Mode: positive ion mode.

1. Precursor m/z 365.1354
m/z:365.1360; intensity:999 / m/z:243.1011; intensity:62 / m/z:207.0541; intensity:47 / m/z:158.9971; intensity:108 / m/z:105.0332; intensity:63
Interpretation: Tentative composition C20H22NaO5+. This scan alone may not settle the call. Elutes at 7.6 min.

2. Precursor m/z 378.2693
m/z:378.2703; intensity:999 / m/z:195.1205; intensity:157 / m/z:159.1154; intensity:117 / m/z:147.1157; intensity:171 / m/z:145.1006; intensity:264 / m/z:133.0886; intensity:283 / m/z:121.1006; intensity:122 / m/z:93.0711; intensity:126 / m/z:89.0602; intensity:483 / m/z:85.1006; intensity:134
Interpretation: By mass alone: 145.1006 C11H13+, 121.1006 C9H13+, 89.0602 C4H9O2+, 85.1006 C6H13+. Possible markers: 89.0602 (polyethylene glycol unit). Elutes at 7.7 min.

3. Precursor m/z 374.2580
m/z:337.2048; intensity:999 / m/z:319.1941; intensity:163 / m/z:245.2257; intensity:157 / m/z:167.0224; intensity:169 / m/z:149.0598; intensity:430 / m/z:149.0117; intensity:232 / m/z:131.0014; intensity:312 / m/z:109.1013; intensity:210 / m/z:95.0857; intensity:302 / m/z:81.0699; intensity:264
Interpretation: By mass alone: 109.1013 C8H13+, 95.0857 C7H11+, 81.0699 C6H9+. Elutes at 7.7 min.

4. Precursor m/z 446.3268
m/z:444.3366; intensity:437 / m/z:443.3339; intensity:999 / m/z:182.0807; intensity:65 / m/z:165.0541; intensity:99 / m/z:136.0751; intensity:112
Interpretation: Ion formula C27H44NO4+; adduct and structure open. Much of the strong signal is not assigned to this ion. Elutes at 7.7 min.

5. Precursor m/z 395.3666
m/z:395.3670; intensity:743; ion:C29H47+ (precursor) / m/z:173.1327; intensity:249; ion:C13H17+ / m/z:159.1165; intensity:936; ion:C12H15+ / m/z:157.1010; intensity:273; ion:C12H13+ / m/z:147.1164; intensity:507; ion:C11H15+ / m/z:145.1009; intensity:999; ion:C11H13+ / m/z:133.1016; intensity:466; ion:C10H13+ / m/z:131.0850; intensity:283; ion:C10H11+ / m/z:109.1015; intensity:246; ion:C8H13+ / m/z:105.0698; intensity:288; ion:C8H9+
Interpretation: Tentative composition C29H47+. Elutes at 7.8 min.
Possible structures (probability): Ikshusterol, CCC(CCC(C)C1CCC2C3C(O)C=C4CC(O)CCC4(C)C3CCC12C)C(C)C as [M+H-2H2O]+, p=0.19; Stigmast-4-ene-3,6-diol, CCC(CCC(C)C1CCC2C3CC(O)C4=CC(O)CCC4(C)C3CCC12C)C(C)C as [M+H-2H2O]+, p=0.04; CCC(CCC(C)C1CCC2C3C=CC4=CC=CCC4(C)C3CCC12C)C(C)C as [M+H]+, p=0.04; something else, p=0.73

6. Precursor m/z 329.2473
m/z:329.2484; intensity:120; ion:C22H33O2+ (precursor) / m/z:327.3825; intensity:107 / m/z:149.0599; intensity:999; ion:C9H9O2+ / m/z:145.1015; intensity:110; ion:C11H13+ / m/z:133.1006; intensity:186; ion:C10H13+ / m/z:131.0848; intensity:155; ion:C10H11+ / m/z:121.1015; intensity:97; ion:C9H13+ / m/z:119.0862; intensity:136; ion:C9H11+ / m/z:105.0337; intensity:272; ion:C7H5O+ / m/z:93.0684; intensity:128
Interpretation: Ion C22H33O2+, likely [M+H]+ of C22H32O2; structure open. This scan alone may not settle the call. Elutes at 8.0 min.

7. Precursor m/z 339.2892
m/z:339.2898; intensity:999; ion:C21H39O3+ (precursor) / m/z:337.1037; intensity:900 / m/z:149.1329; intensity:256; ion:C11H17+ / m/z:135.1167; intensity:435; ion:C10H15+ / m/z:121.1021; intensity:461; ion:C9H13+ / m/z:105.0336; intensity:271; ion:C7H5O+ / m/z:95.0859; intensity:433; ion:C7H11+ / m/z:93.0695; intensity:306; ion:C7H9+ / m/z:83.0864; intensity:317; ion:C6H11+ / m/z:81.0702; intensity:262; ion:C6H9+
Interpretation: Tentative composition C21H39O3+. Elutes at 8.0 min.

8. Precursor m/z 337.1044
m/z:337.1039; intensity:999; ion:C18H18NaO5+ (precursor) / m/z:335.1779; intensity:39 / m/z:135.1180; intensity:69; ion:C10H15+ / m/z:121.1013; intensity:34; ion:C9H13+ / m/z:109.1014; intensity:75; ion:C8H13+ / m/z:107.0845; intensity:67; ion:C8H11+ / m/z:95.0864; intensity:91; ion:C7H11+ / m/z:93.0680; intensity:41 / m/z:83.0864; intensity:72; ion:C6H11+ / m/z:81.0704; intensity:63; ion:C6H9+
Interpretation: Ion C18H18NaO5+, likely [M+Na]+ of C18H18O5; structure open. Elutes at 8.0 min.

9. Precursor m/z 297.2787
m/z:163.1491; intensity:396; ion:C12H19+ / m/z:149.1328; intensity:741; ion:C11H17+ / m/z:135.1167; intensity:999; ion:C10H15+ / m/z:121.1008; intensity:810; ion:C9H13+ / m/z:107.0849; intensity:701; ion:C8H11+ / m/z:97.1020; intensity:344; ion:C7H13+ / m/z:95.0858; intensity:515; ion:C7H11+ / m/z:93.0694; intensity:665; ion:C7H9+ / m/z:83.0858; intensity:520; ion:C6H11+ / m/z:81.0698; intensity:347; ion:C6H9+
Interpretation: Ion C19H37O2+, likely [M+H]+ of C19H36O2; structure open. Likely class: Fatty Acyls. Elutes at 8.2 min.

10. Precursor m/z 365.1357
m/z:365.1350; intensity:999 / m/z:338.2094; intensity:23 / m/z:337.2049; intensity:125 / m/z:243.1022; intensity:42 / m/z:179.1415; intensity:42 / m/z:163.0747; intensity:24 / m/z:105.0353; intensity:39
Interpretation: Tentative composition C20H22NaO5+. This scan alone may not settle the call. Elutes at 8.2 min.

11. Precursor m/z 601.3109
m/z:601.3109; intensity:999; ion:C28H51NaO10P+ (precursor) / m/z:545.2488; intensity:164; ion:C24H43NaO10P+ (loss of C4H8) / m/z:527.2371; intensity:167; ion:C24H41NaO9P+ (loss of C4H10O) / m/z:501.2567; intensity:45; ion:C23H43NaO8P+ / m/z:499.2421; intensity:112; ion:C23H41NaO8P+ / m/z:471.1750; intensity:100; ion:C20H33NaO9P+ / m/z:316.0994; intensity:53 / m/z:315.0965; intensity:403; ion:C12H21NaO6P+ / m/z:259.0342; intensity:168; ion:C8H13NaO6P+ / m/z:179.0678; intensity:139; ion:C8H12NaO3+
Interpretation: Ion C28H51NaO10P+, likely [M+Na]+ of C28H51O10P; structure open. Elutes at 8.2 min.

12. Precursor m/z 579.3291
m/z:319.0571; intensity:140 / m/z:263.9978; intensity:87 / m/z:262.9946; intensity:999; ion:C8H8O8P+ / m/z:244.9849; intensity:204; ion:C8H6O7P+ / m/z:237.0531; intensity:94 / m/z:234.9996; intensity:364; ion:C7H8O7P+ / m/z:219.0051; intensity:81; ion:C7H8O6P+ / m/z:199.0000; intensity:97; ion:C4H8O7P+ / m/z:180.9894; intensity:468; ion:C4H6O6P+ / m/z:162.9788; intensity:81; ion:C4H4O5P+
Interpretation: Ion C28H52O10P+, likely [M+H]+ of C28H51O10P; structure open. Elutes at 8.2 min.
Possible structures for C28H51O10P [M+H]+ (probability): CCCCOC(=O)CC(C(=O)OCCCC)P(=O)(OCCCC)C(CC(=O)OCCCC)C(=O)OCCCC (in silico), p=0.18; something else, p=0.82

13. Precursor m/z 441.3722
m/z:439.5073; intensity:552 / m/z:439.3156; intensity:504 / m/z:438.5017; intensity:999 / m/z:405.3515; intensity:233; ion:C30H45+ (loss of 2 H2O) / m/z:175.1480; intensity:223; ion:C13H19+ / m/z:161.1312; intensity:177 / m/z:135.1164; intensity:218; ion:C10H15+ / m/z:133.1014; intensity:212; ion:C10H13+ / m/z:121.1009; intensity:203; ion:C9H13+ / m/z:109.1021; intensity:291; ion:C8H13+
Interpretation: Ion formula C30H49O2+; adduct and structure open. Elutes at 8.4 min.
Possible structures for C30H48O2 [M+H]+ (probability): 22-Hydoxy-2-hopen-1-one, CC(C)(O)C1CCC2(C)C1CCC1(C)C2CCC2C3(C)C(=O)C=CC(C)(C)C3CCC21C, p=0.16; 11-oxo-beta-amyrin, CC1(C)CCC2(C)CCC3(C)C(=CC(=O)C4C5(C)CCC(O)C(C)(C)C5CCC43C)C2C1, p=0.03; something else, p=0.81

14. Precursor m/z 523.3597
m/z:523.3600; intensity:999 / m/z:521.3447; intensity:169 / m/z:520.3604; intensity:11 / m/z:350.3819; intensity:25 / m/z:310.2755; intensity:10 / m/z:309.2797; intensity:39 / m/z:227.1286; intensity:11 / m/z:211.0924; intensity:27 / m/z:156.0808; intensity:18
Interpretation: Ion formula C28H52NaO7+; adduct and structure open. This scan alone may not settle the call. Elutes at 8.6 min.

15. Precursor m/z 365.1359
m/z:365.1370; intensity:999; ion:C20H22NaO5+ (precursor) / m/z:243.0988; intensity:74; ion:C13H16NaO3+ / m/z:159.1176; intensity:94; ion:C12H15+ / m/z:147.1145; intensity:60 / m/z:145.1009; intensity:170; ion:C11H13+ / m/z:133.1006; intensity:59; ion:C10H13+ / m/z:131.0867; intensity:47; ion:C10H11+ / m/z:109.1013; intensity:51; ion:C8H13+ / m/z:107.0854; intensity:36; ion:C8H11+ / m/z:105.0702; intensity:37; ion:C8H9+
Interpretation: Tentative composition C20H22NaO5+. This scan alone may not settle the call. Elutes at 8.7 min.

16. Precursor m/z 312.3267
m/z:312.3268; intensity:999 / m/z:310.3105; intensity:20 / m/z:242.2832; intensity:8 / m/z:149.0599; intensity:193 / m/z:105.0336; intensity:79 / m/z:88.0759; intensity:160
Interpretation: Ion C20H42NO+, likely [M+H]+ of C20H41NO; structure open. Elutes at 8.9 min.

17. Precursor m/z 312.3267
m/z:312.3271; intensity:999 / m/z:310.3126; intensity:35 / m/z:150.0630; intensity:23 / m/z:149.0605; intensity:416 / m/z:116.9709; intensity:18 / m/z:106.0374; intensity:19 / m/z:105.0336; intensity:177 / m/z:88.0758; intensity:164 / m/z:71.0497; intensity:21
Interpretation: Ion formula C20H42NO+; adduct and structure open. This scan alone may not settle the call. Elutes at 8.9 min.

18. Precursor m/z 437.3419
m/z:437.3421; intensity:999; ion:C30H45O2+ (precursor) / m/z:423.3672; intensity:45 / m/z:287.2394; intensity:120 / m/z:233.1892; intensity:45; ion:C16H25O+ / m/z:191.1789; intensity:53; ion:C14H23+ / m/z:177.1642; intensity:44; ion:C13H21+ / m/z:149.1315; intensity:49; ion:C11H17+ / m/z:135.1166; intensity:55; ion:C10H15+ / m/z:123.1176; intensity:50; ion:C9H15+ / m/z:109.1009; intensity:64; ion:C8H13+
Interpretation: Ion formula C30H45O2+; adduct and structure open. Elutes at 8.9 min.
Possible structures for C30H44O2 [M+H]+ (probability): CC1CCC2(C)CCC3(C)C(=CC(=O)C4C5(C)C=CC(=O)C(C)(C)C5CCC43C)C2C1C (in silico), p=0.07; CC1(C)CCC2(C)CCC3(C)C(=CC(=O)C4C5(C)C=CC(=O)C(C)(C)C5CCC43C)C2C1 (in silico), p=0.06; something else, p=0.87

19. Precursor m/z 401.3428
m/z:401.3426; intensity:999; ion:C27H45O2+ (precursor) / m/z:399.3075; intensity:609 / m/z:384.3313; intensity:171 / m/z:383.3293; intensity:336; ion:C27H43O+ (loss of H2O) / m/z:291.2681; intensity:160; ion:C20H35O+ / m/z:175.1125; intensity:265; ion:C12H15O+ / m/z:159.1180; intensity:297; ion:C12H15+ / m/z:145.1011; intensity:224; ion:C11H13+ / m/z:135.1179; intensity:157; ion:C10H15+ / m/z:95.0872; intensity:165
Interpretation: Ion C27H45O2+, likely [M+H]+ of C27H44O2; structure open. Likely class: Steroids and steroid derivatives. This scan alone may not settle the call. Elutes at 9.0 min.
Possible structures for C27H44O2 [M+H]+ (probability): 7-Oxocholesterol, CC(C)CCCC(C)C1CCC2C3C(=O)C=C4CC(O)CCC4(C)C3CCC12C, p=0.30; 5alpha-Cholestane-3,6-dione, CC(C)CCCC(C)C1CCC2C3CC(=O)C4CC(=O)CCC4(C)C3CCC12C, p=0.11; alfacalcidol, C=C1C(=CC=C2CCCC3(C)C2CCC3C(C)CCCC(C)C)CC(O)CC1O, p=0.09; cholesta-5,7-dien-3beta,4beta-diol, CC(C)CCCC(C)C1CCC2C3=CC=C4C(O)C(O)CCC4(C)C3CCC21C, p=0.09; CC(C)CCCC(C)C1CCC2C3CCC4=CC(=O)C(O)CC4(C)C3CCC12C, p=0.05; something else, p=0.36

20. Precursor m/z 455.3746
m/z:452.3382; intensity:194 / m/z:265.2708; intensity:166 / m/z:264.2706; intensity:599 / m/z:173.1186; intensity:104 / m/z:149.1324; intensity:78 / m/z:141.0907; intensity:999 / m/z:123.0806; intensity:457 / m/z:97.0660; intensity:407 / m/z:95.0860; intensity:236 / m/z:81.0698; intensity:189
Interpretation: By mass alone: 149.1324 C11H17+, 95.0860 C7H11+, 81.0698 C6H9+. Elutes at 9.2 min.

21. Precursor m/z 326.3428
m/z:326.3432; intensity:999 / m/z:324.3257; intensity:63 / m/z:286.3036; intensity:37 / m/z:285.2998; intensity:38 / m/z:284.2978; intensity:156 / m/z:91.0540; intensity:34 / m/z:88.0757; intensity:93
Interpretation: Ion formula C21H44NO+; adduct and structure open. This scan alone may not settle the call. Elutes at 9.2 min.

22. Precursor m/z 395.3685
m/z:395.3684; intensity:693; ion:C29H47+ (precursor) / m/z:173.1330; intensity:247; ion:C13H17+ / m/z:159.1173; intensity:854; ion:C12H15+ / m/z:157.1018; intensity:242; ion:C12H13+ / m/z:147.1171; intensity:551; ion:C11H15+ / m/z:145.1016; intensity:999; ion:C11H13+ / m/z:133.1017; intensity:466; ion:C10H13+ / m/z:131.0858; intensity:324; ion:C10H11+ / m/z:105.0702; intensity:295; ion:C8H9+ / m/z:95.0860; intensity:287; ion:C7H11+
Interpretation: Tentative composition C29H47+. Likely class: Steroids and steroid derivatives. Elutes at 9.2 min.
Possible structures (probability): Ikshusterol, CCC(CCC(C)C1CCC2C3C(O)C=C4CC(O)CCC4(C)C3CCC12C)C(C)C as [M+H-2H2O]+, p=0.19; Stigmast-4-ene-3,6-diol, CCC(CCC(C)C1CCC2C3CC(O)C4=CC(O)CCC4(C)C3CCC12C)C(C)C as [M+H-2H2O]+, p=0.04; CCC(CCC(C)C1CCC2C3C=CC4=CC=CCC4(C)C3CCC12C)C(C)C as [M+H]+, p=0.04; something else, p=0.73

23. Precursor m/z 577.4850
m/z:295.2276; intensity:600; ion:C18H31O3+ / m/z:277.2166; intensity:999; ion:C18H29O2+ / m/z:265.2528; intensity:393; ion:C18H33O+ / m/z:165.1289; intensity:226 / m/z:147.1173; intensity:217; ion:C11H15+ / m/z:135.1176; intensity:260; ion:C10H15+ / m/z:125.0970; intensity:218; ion:C8H13O+ / m/z:121.1016; intensity:212; ion:C9H13+ / m/z:109.1017; intensity:295; ion:C8H13+ / m/z:95.0852; intensity:344; ion:C7H11+
Interpretation: Tentative composition C36H65O5+. Elutes at 9.3 min.

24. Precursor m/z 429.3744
m/z:429.3745; intensity:999; ion:C29H49O2+ (precursor) / m/z:412.3675; intensity:97 / m/z:411.3646; intensity:243; ion:C29H47O+ (loss of H2O) / m/z:393.3545; intensity:99 / m/z:175.1124; intensity:125; ion:C12H15O+ / m/z:173.1330; intensity:47; ion:C13H17+ / m/z:159.1186; intensity:100 / m/z:147.1178; intensity:47; ion:C11H15+ / m/z:133.1016; intensity:57; ion:C10H13+ / m/z:95.0855; intensity:62; ion:C7H11+
Interpretation: Tentatively CCC(CCC(C)C1CCC2C3C(=O)C=C4CC(O)CCC4(C)C3CCC12C)C(C)C or a related isomer (C29H48O2, [M+H]+). Elutes at 9.4 min.
Possible structures for C29H48O2 [M+H]+ (probability): CCC(CCC(C)C1CCC2C3C(=O)C=C4CC(O)CCC4(C)C3CCC12C)C(C)C, p=0.24; 6alpha-hydroxystigmast-4-en-3-one, CCC(CCC(C)C1CCC2C3CC(O)C4=CC(=O)CCC4(C)C3CCC12C)C(C)C, p=0.10; CCC(CCC(C)C1CCC2C3C(C=O)=C4CC(O)CCC4(C)C3CCC12C)C(C)C, p=0.05; something else, p=0.61

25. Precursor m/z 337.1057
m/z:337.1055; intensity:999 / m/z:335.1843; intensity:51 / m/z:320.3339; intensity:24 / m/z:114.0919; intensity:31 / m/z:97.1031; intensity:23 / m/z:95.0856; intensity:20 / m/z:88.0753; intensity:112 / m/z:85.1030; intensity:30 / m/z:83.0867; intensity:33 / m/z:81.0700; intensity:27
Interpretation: Tentative composition C18H18NaO5+. This scan alone may not settle the call. Elutes at 9.4 min.

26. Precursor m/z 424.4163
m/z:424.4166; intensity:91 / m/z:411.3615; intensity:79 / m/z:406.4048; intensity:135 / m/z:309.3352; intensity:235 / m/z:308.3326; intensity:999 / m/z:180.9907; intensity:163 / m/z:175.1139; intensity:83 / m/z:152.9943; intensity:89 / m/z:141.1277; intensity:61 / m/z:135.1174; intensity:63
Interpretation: Precursor loses H2O to 406.4048. Ranked ion formulas (unconfirmed): C27H54NO2+, score 0.90. The first would be C27H53NO2 as [M+H]+. Assuming C27H54NO2+: fragments: 406.4048 C27H52NO+, 308.3326 C21H42N+, 141.1277 C9H17O+, 135.1174 C10H15+. Elutes at 9.4 min.

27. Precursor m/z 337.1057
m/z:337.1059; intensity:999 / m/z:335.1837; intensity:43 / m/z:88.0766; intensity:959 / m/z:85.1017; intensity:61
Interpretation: Tentative composition C18H18NaO5+. This scan alone may not settle the call. Elutes at 9.5 min.

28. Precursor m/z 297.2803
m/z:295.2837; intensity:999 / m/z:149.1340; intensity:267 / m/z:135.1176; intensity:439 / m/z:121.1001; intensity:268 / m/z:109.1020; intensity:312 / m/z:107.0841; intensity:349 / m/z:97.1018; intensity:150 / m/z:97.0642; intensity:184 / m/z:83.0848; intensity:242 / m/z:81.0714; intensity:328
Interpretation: Ion formula C19H37O2+; adduct and structure open. This scan alone may not settle the call. Elutes at 9.5 min.

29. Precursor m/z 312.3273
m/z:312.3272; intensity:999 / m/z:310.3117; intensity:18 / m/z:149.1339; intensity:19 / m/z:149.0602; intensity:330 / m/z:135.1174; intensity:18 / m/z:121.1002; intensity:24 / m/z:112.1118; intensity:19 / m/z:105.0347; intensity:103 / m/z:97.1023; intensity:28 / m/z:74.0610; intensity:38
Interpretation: Tentative composition C20H42NO+. This spectrum alone may not be enough to confirm it. Elutes at 9.7 min.

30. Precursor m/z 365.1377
m/z:365.1378; intensity:999; ion:C20H22NaO5+ (precursor) / m/z:243.0985; intensity:63; ion:C13H16NaO3+ / m/z:200.2027; intensity:32 / m/z:185.1315; intensity:20; ion:C14H17+ / m/z:163.0753; intensity:21; ion:C10H11O2+ / m/z:157.0997; intensity:23 / m/z:105.0318; intensity:27; ion:C5H6NaO+ / m/z:83.0852; intensity:30; ion:C6H11+
Interpretation: Tentative composition C20H22NaO5+. This scan alone may not settle the call. Elutes at 9.7 min.

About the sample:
Species: Homo sapiens
Instrument: maXis
Study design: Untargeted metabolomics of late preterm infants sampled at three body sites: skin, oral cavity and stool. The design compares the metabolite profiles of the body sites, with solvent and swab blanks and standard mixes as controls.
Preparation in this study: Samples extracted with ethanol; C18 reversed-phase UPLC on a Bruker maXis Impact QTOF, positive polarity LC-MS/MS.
Material: feces
Method: C18 RP-UPLC maXis Impact positive mode
Clinical group: healthy late preterm infant
Repository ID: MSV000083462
